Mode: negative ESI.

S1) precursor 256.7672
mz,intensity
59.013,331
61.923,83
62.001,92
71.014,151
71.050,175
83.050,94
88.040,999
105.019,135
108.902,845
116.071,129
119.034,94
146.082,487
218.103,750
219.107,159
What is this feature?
Likely inorganic or metal-containing ion. A better scan would help confirm this. The spectrum may be mixed. tR 3.1 min. CE 35.

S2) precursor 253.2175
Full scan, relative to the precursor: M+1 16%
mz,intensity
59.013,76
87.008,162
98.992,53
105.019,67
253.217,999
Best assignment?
Best ion formula, uncertain: C16H29O2-. A better scan would help confirm this. tR 3.2 min. CE 35.

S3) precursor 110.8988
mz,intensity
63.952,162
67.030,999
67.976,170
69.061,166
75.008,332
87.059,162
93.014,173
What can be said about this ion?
Likely inorganic or metal-containing ion. A better scan would help confirm this. tR 3.0 min. CE 35.

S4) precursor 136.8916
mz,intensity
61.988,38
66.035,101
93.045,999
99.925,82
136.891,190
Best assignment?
No confident match or formula. tR 3.1 min. CE 35.

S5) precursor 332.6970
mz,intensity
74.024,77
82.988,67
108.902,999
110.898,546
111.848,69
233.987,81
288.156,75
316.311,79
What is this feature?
Likely inorganic or metal-containing ion. tR 3.1 min. CE 35.

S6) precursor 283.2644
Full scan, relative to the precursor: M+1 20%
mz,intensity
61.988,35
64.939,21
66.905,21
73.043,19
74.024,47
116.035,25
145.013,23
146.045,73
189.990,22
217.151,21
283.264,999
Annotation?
Best ion formula, uncertain: C18H35O2-. tR 3.1 min. CE 35.

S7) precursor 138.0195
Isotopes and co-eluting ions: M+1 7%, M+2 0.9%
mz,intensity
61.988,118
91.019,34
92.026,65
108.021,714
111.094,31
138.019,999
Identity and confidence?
The ion is C6H4NO3-. tR 3.0 min. CE 35.

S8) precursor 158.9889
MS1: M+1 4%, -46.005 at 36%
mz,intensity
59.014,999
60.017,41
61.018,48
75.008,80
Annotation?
Unassigned. tR 3.0 min. CE 35.

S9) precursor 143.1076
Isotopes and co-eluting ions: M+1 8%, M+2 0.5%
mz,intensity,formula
59.014,999,C2H3O2- (C6H12 lost)
143.107,525,C8H15O2- (precursor)
Annotation?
Likely formula C8H16O2 ([M-H]-, ion C8H15O2-). tR 3.1 min. CE 35.
Possible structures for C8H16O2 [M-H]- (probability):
- Hexyl acetate, CCCCCCOC(C)=O: 25%
- something else: 75%

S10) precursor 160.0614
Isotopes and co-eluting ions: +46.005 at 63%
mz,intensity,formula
61.988,698,
74.024,999,C2H4NO2- (C4H6O2 lost)
113.876,705,
118.051,780,C4H8NO3- (C2H2O lost)
119.899,715,
151.823,794,
Best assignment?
Best ion formula, uncertain: C6H10NO4-. tR 3.1 min. CE 35.

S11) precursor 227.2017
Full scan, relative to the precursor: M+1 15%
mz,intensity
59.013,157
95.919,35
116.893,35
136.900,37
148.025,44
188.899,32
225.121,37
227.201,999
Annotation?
Likely formula C14H28O2 ([M-H]-, ion C14H27O2-). tR 3.0 min. CE 35.

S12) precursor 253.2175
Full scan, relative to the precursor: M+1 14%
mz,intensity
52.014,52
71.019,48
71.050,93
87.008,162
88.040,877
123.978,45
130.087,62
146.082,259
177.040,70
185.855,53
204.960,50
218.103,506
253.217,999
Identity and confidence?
The ion is C16H29O2-. Much of the strong signal is not assigned to this ion. tR 3.1 min. CE 35.

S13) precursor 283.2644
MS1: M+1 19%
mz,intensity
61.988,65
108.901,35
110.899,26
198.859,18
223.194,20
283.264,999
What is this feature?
Best ion formula, uncertain: C18H35O2-. tR 3.0 min. CE 35.

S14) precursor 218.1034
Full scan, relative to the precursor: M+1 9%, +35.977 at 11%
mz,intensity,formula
71.050,517,C4H7O-
84.009,402,C3H2NO2-
88.040,999,C3H6NO2-
142.829,401,
146.082,625,C6H12NO3- (C3H4O2 lost)
148.828,413,
152.836,398,
Best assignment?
Likely pantothenic acid, CC(C)(CO)C(O)C(=O)NCCC(=O)O (C9H17NO5, [M-H]-). tR 3.1 min. CE 35.
Possible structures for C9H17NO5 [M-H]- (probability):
- pantothenic acid, CC(C)(CO)C(O)C(=O)NCCC(=O)O: 71%
- CC(C)(CO)C(O)C(=O)OCCC(N)=O: 6%
- something else: 23%

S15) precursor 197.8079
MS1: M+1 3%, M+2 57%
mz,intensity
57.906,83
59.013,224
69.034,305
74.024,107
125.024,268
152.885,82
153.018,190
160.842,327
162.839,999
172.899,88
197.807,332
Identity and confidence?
Likely inorganic or metal-containing ion. A better scan would help confirm this. tR 3.0 min. CE 35.

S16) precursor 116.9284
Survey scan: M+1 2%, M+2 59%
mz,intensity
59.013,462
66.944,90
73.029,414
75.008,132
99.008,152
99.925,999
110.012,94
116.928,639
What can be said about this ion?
No annotation. tR 3.0 min. CE 35.

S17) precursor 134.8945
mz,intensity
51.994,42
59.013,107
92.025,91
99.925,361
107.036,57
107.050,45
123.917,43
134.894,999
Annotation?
Unknown. tR 3.0 min. CE 35.

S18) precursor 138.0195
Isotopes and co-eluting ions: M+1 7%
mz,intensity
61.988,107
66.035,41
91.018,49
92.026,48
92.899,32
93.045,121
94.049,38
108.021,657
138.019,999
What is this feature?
The ion is C6H4NO3-. tR 3.2 min. CE 35.

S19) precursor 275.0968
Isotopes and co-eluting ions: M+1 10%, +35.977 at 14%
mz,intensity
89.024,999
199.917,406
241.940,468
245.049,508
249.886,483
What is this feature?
The ion is C11H16NO7-. The selected precursor is its M+1 isotope peak. tR 3.0 min. CE 35.

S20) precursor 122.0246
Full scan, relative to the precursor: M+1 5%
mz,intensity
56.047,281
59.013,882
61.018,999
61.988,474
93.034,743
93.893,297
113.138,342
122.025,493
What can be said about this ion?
Best ion formula, uncertain: C6H4NO2-. A better scan would help confirm this. tR 3.0 min. CE 35.

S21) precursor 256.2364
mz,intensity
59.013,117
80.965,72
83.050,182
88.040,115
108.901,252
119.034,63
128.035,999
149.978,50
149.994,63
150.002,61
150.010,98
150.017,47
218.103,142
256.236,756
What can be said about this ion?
The ion is C16H31O2-. The selected precursor is its M+1 isotope peak. The spectrum may be mixed. tR 3.1 min. CE 35.

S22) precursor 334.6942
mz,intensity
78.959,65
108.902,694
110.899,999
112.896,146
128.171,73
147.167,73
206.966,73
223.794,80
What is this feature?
Likely inorganic or metal-containing ion. tR 3.0 min. CE 35.

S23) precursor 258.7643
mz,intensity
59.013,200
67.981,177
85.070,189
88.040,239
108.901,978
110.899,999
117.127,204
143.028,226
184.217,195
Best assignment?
Likely inorganic or metal-containing ion. tR 3.1 min. CE 35.

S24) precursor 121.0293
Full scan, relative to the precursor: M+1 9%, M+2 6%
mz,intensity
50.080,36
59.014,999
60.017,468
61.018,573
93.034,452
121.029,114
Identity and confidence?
Likely formula C7H6O2 ([M-H]-, ion C7H5O2-). tR 3.1 min. CE 35.

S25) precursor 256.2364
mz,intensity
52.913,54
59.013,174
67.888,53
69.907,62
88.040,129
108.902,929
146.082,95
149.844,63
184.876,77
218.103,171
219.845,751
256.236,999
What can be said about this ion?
The ion is C16H31O2-. The selected precursor is its M+1 isotope peak. The spectrum may be mixed. tR 3.0 min. CE 35.

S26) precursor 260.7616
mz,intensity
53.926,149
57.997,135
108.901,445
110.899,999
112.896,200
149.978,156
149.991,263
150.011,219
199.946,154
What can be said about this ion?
Likely inorganic or metal-containing ion. A better scan would help confirm this. tR 3.0 min. CE 35.

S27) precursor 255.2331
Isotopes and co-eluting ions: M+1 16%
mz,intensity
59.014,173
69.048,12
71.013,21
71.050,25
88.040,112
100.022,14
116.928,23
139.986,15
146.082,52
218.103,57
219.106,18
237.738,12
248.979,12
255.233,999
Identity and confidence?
Likely formula C16H32O2 ([M-H]-, ion C16H31O2-). tR 3.1 min. CE 35.

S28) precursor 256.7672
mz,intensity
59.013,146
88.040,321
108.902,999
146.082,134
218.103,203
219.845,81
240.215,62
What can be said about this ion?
Likely inorganic or metal-containing ion. A better scan would help confirm this. The spectrum may be mixed. tR 3.0 min. CE 35.

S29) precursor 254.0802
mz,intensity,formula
52.996,103,
59.014,999,C2H3O2-
88.040,260,C3H6NO2-
146.082,138,C6H12NO3-
167.972,103,
218.103,163,C9H16NO5- (HCl lost)
Identity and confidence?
Tentatively pantothenic acid, CC(C)(CO)C(O)C(=O)NCCC(=O)O (C9H17NO5, [M+Cl]-). The spectrum may be mixed. tR 3.1 min. CE 35.
Possible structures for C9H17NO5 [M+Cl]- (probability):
- pantothenic acid, CC(C)(CO)C(O)C(=O)NCCC(=O)O: 59%
- CC(=O)OCC(C)(C)C(O)C(=O)NCO (in silico): 3%
- something else: 38%

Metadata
Source: Vibrio cholerae
Mass spectrometer: Thermo Fusion Orbitrap
Material: bacterial cells
Strain: N16961 background
Method: hilic neg
Sample: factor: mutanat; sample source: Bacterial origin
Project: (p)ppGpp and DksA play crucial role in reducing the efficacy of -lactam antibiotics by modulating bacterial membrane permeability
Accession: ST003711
